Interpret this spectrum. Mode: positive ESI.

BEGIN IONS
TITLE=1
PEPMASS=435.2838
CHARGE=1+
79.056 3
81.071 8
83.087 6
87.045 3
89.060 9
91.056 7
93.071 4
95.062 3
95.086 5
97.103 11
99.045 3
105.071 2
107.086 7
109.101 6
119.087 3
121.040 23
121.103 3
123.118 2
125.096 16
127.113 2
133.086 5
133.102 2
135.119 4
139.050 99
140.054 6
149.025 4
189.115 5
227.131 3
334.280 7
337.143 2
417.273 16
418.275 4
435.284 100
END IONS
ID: C24H39N2O5+; most likely C24H38N2O5 as [M+H]+. No structure assigned. This scan alone may not settle the call. (p = 0.82). RT = 269 s.
Peaks:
- 95.086 C7H11+
- 107.086 C8H11+
- 109.101 C8H13+
- 121.040 C6H5N2O+
- 125.096 C8H13O+
- 139.050 C6H7N2O2+
- 435.284 C24H39N2O5+ (precursor)

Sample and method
Listed for the study as a whole: Homo sapiens, environmental samples
Mass spectrometer: Orbitrap (Q-Exactive)
Study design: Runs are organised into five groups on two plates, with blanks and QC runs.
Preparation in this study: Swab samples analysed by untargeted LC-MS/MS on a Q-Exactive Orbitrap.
Sample metadata: material: swab
